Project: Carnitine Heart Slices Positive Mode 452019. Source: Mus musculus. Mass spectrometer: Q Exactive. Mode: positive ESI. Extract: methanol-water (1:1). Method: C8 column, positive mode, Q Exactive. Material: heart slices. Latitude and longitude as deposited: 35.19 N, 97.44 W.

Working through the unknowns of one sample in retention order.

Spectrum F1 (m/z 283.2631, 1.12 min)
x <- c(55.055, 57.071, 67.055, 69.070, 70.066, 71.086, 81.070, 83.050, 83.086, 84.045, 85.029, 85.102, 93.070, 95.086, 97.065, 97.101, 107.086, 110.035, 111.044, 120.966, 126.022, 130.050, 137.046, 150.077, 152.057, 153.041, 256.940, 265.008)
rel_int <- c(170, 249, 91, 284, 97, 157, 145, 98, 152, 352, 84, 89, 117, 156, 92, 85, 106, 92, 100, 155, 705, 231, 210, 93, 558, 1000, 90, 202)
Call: Composition C18H35O2+; not identified further. Some main peaks are unassigned, so the spectrum may be mixed.

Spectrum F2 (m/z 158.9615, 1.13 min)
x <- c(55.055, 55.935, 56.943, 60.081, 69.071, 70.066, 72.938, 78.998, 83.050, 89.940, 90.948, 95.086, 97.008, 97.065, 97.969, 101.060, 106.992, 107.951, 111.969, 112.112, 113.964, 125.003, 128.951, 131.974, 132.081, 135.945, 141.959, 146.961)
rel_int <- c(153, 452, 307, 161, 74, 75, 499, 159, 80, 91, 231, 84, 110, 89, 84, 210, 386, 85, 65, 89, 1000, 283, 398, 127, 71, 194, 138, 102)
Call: Reads as inorganic or metal-containing ion.

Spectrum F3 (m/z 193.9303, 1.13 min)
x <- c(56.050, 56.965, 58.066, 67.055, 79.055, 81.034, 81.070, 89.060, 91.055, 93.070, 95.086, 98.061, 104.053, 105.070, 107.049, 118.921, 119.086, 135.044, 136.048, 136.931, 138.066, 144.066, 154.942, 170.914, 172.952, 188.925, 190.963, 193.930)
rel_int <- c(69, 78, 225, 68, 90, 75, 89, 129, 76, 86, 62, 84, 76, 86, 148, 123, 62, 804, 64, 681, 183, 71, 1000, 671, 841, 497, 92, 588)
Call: Unknown.

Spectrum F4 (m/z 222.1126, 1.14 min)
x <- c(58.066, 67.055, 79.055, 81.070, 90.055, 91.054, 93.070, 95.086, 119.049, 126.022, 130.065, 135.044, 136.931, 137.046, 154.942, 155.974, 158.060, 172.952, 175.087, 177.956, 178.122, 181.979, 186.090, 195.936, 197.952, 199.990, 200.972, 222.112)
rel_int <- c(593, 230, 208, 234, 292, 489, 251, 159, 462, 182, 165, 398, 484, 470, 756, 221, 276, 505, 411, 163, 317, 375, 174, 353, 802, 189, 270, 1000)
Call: Tentative composition C12H16NO3+. A better scan would help confirm this.

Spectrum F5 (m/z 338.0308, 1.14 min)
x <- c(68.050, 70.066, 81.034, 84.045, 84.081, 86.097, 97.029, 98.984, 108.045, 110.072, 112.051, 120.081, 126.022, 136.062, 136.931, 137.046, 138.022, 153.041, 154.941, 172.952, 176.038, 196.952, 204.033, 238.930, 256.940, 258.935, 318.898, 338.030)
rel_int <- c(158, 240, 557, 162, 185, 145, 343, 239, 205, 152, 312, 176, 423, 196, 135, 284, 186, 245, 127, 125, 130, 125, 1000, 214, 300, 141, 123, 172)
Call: Tentative composition C7H17NO10PS+.
Annotated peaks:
  68.050 = C4H6N+
  70.066 = C4H8N+
  81.034 = C5H5O+
  84.045 = C4H6NO+
  84.081 = C5H10N+
  86.097 = C5H12N+
  97.029 = C5H5O2+
  98.984 = H4O4P+
  108.045 = C6H6NO+
  126.022 = C2H8NO3S+
  136.062 = C4H10NO4+
  137.046 = C4H9O5+
  138.022 = C3H8NO3S+
  153.041 = C4H9O6+
  172.952 = C4NO5P+•
  176.038 = C6H10NO3S+
  196.952 = H6O8PS+
  338.030 = precursor
Chance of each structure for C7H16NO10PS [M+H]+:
  O=C(CNCCS(=O)(=O)O)C(O)C(O)COP(=O)(O)O (in silico), p=15%
  not listed, p=85%

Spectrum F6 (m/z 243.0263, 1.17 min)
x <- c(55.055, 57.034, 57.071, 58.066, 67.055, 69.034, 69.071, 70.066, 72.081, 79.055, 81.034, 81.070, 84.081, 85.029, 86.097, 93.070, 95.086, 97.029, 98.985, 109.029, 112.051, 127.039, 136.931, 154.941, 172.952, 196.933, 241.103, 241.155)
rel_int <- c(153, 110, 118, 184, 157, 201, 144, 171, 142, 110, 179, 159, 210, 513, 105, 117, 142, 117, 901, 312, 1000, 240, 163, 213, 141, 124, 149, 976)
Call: By mass alone: 112.051 C4H6N3O+, 109.029 C6H5O2+, 97.029 C5H5O2+, 85.029 C4H5O2+, 81.034 C5H5O+, 69.034 C4H5O+, 57.071 C4H9+, 57.034 C3H5O+, 55.055 C4H7+.

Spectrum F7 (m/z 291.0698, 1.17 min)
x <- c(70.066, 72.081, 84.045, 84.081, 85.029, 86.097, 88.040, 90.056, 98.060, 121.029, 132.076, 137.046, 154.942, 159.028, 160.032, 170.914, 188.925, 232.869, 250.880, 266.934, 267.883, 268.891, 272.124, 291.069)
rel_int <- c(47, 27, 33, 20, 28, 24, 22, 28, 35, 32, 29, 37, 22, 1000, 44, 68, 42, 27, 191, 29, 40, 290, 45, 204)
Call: [M+Na]+ of C10H12N4O5, probably Inosine, O=c1nc[nH]c2c1ncn2C1OC(CO)C(O)C1O. Class: Purine nucleosides.
Annotated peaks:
  70.066 = C4H8N+
  159.028 = C5H4N4NaO+
  291.069 = precursor
Chance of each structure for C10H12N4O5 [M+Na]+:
  Inosine, O=c1nc[nH]c2c1ncn2C1OC(CO)C(O)C1O, p=80%
  not listed, p=20%

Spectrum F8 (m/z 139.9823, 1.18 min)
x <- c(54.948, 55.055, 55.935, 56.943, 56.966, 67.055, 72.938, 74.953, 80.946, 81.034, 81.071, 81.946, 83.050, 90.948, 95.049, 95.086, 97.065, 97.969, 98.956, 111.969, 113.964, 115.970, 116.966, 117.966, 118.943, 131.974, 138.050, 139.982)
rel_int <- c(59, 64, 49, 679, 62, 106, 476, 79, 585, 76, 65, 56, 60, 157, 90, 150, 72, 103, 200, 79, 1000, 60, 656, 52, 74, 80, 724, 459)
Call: Reads as inorganic or metal-containing ion.

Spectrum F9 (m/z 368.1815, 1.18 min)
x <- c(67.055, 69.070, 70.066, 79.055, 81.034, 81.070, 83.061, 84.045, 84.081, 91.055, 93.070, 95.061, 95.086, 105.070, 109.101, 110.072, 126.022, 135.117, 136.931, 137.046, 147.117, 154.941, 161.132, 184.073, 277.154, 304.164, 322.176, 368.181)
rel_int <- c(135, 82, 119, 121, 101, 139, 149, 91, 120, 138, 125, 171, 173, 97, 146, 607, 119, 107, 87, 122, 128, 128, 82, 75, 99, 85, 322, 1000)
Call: Ranked ion formulas (unconfirmed): C17H26N3O6+ (score 0.85, explains 95%). The first would be C17H25N3O6 as [M+H]+. Assuming C17H26N3O6+: peaks explained: 322.176 C16H24N3O4+, 161.132 C12H17+, 147.117 C11H15+, 137.046 C4H9O5+, 135.117 C10H15+, 110.072 C5H8N3+, 109.101 C8H13+, 105.070 C8H9+, 95.086 C7H11+, 95.061 C5H7N2+, 93.070 C7H9+, 91.055 C7H7+, 84.081 C5H10N+, 84.045 C4H6NO+, 83.061 C4H7N2+, 81.070 C6H9+, 81.034 C5H5O+, 79.055 C6H7+, 70.066 C4H8N+, 69.070 C5H9+, 67.055 C5H7+.

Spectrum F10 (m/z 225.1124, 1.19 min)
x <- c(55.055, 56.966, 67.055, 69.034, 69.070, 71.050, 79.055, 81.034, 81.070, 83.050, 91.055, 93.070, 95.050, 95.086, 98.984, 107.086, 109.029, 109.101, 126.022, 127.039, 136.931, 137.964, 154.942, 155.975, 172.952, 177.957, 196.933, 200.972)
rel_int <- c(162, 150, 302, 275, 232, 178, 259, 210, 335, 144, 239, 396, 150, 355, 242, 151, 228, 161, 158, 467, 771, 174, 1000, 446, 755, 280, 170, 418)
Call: Precursor loses C5H8O4 to 93.070, C6H10O4 to 79.055. By mass alone: 109.101 C8H13+, 109.029 C6H5O2+, 107.086 C8H11+, 95.086 C7H11+, 95.050 C6H7O+, 93.070 C7H9+, 91.055 C7H7+, 83.050 C5H7O+, 81.070 C6H9+, 81.034 C5H5O+, 79.055 C6H7+, 71.050 C4H7O+, 69.070 C5H9+, 69.034 C4H5O+, 67.055 C5H7+, 55.055 C4H7+.

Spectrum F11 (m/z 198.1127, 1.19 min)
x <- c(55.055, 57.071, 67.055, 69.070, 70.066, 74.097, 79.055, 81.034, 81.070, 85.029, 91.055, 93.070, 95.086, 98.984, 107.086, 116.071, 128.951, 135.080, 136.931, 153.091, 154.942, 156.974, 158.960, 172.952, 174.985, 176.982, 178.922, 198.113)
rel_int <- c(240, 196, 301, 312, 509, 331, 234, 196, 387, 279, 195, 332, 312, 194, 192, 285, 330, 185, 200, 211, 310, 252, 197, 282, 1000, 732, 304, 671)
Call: Tentative composition C10H16NO3+. A better scan would help confirm this.
Annotated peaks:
  55.055 = C4H7+
  57.071 = C4H9+
  67.055 = C5H7+
  69.070 = C5H9+
  70.066 = C4H8N+
  74.097 = C4H12N+
  79.055 = C6H7+
  81.034 = C5H5O+
  81.070 = C6H9+
  85.029 = C4H5O2+
  91.055 = C7H7+
  93.070 = C7H9+
  95.086 = C7H11+
  107.086 = C8H11+ loss of C2H5NO3
  116.071 = C5H10NO2+ loss of C5H6O
  135.080 = C9H11O+ loss of CH5NO2
  153.091 = C9H13O2+ loss of CH3NO
  198.113 = precursor

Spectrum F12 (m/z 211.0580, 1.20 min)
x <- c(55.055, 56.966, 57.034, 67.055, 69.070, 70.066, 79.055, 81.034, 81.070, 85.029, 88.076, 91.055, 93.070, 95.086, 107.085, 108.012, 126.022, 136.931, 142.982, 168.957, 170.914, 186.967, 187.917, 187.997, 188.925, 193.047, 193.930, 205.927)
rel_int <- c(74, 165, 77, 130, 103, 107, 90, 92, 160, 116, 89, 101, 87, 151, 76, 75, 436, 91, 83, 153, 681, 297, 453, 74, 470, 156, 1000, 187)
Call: Precursor loses H2O to 193.047. By mass alone: 85.029 C4H5O2+, 81.070 C6H9+, 81.034 C5H5O+, 79.055 C6H7+, 69.070 C5H9+, 67.055 C5H7+, 57.034 C3H5O+, 55.055 C4H7+.

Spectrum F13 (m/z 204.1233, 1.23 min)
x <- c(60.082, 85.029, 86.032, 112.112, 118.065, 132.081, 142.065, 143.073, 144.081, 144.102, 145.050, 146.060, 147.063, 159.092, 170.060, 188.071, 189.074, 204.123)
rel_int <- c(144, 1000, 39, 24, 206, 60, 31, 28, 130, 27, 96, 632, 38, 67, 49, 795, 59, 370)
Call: Composition C9H18NO4+; not identified further.

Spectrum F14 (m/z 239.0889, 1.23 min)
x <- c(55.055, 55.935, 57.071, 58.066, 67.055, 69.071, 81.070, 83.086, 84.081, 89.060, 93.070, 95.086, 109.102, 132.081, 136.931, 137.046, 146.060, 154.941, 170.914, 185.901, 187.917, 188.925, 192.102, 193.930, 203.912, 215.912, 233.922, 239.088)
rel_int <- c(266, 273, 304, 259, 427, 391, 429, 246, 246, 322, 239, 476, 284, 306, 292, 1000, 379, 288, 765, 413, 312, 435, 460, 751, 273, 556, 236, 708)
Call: By mass alone: 132.081 C9H10N+, 109.102 C8H13+, 95.086 C7H11+, 93.070 C7H9+, 89.060 C4H9O2+, 84.081 C5H10N+, 83.086 C6H11+, 81.070 C6H9+, 69.071 C5H9+, 67.055 C5H7+, 57.071 C4H9+, 55.055 C4H7+.

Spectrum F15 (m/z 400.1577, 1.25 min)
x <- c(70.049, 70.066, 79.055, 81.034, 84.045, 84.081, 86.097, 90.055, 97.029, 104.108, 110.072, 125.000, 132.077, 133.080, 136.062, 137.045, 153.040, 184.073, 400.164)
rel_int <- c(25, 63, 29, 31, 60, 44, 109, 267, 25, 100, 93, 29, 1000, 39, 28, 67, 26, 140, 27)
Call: By mass alone: 104.108 C5H14NO+, 90.055 C3H8NO2+, 86.097 C5H12N+, 84.045 C4H6NO+, 70.066 C4H8N+.
